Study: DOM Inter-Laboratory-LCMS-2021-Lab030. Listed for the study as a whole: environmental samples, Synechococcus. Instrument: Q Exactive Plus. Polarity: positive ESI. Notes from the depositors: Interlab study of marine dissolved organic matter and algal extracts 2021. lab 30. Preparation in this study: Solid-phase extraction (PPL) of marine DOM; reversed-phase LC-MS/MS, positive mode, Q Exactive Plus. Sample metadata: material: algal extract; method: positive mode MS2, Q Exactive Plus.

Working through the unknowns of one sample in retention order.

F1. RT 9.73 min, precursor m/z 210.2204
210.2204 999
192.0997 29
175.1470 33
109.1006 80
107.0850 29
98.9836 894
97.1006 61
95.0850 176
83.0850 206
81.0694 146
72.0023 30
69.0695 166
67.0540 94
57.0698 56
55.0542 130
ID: Ion formula probably C14H28N+. (p = 0.65).
Assigned peaks: 210.2204 C14H28N+ precursor; 109.1006 C8H13+ (C6H15N lost); 97.1006 C7H13+ (C7H15N lost); 95.0850 C7H11+ (C7H17N lost); 83.0850 C6H11+ (C8H17N lost); 81.0694 C6H9+ (C8H19N lost); 69.0695 C5H9+ (C9H19N lost); 67.0540 C5H7+ (C9H21N lost); 57.0698 C4H9+ (C10H19N lost); 55.0542 C4H7+ (C10H21N lost)

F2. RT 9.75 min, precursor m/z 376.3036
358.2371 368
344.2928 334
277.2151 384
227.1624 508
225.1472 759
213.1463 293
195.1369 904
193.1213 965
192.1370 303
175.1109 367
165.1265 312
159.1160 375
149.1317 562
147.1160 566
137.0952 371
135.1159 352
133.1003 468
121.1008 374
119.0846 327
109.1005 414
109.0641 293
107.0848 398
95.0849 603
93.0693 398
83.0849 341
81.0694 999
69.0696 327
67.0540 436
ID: Ion formula probably C20H42NO5+. Another ion of the same compound would help confirm this. (p = 0.69).
Assigned peaks: 277.2151 C18H29O2+ (C2H13NO3 lost); 195.1369 C12H19O2+ (C8H23NO3 lost); 193.1213 C12H17O2+ (C8H25NO3 lost); 192.1370 C12H18NO+ (C8H24O4 lost); 175.1109 C12H15O+; 165.1265 C11H17O+; 159.1160 C12H15+; 149.1317 C11H17+; 147.1160 C11H15+; 137.0952 C9H13O+; 135.1159 C10H15+; 133.1003 C10H13+; 121.1008 C9H13+; 119.0846 C9H11+; 109.1005 C8H13+; 109.0641 C7H9O+; 107.0848 C8H11+; 95.0849 C7H11+; 93.0693 C7H9+; 83.0849 C6H11+; 81.0694 C6H9+; 69.0696 C5H9+; 67.0540 C5H7+

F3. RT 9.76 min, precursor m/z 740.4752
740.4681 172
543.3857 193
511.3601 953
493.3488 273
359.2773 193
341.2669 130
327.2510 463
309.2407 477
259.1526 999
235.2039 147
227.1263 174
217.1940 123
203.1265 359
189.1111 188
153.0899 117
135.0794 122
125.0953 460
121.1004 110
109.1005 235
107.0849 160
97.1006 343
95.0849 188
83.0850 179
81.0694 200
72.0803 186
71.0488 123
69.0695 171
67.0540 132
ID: By mass alone: 135.0794 C9H11O+, 125.0953 C8H13O+, 121.1004 C9H13+, 109.1005 C8H13+, 107.0849 C8H11+, 97.1006 C7H13+, 95.0849 C7H11+, 83.0850 C6H11+, 81.0694 C6H9+, 72.0803 C4H10N+, 71.0488 C4H7O+, 69.0695 C5H9+, 67.0540 C5H7+. Tentative formulas, best first: C40H72NO7P2+ (100% of fragment height).
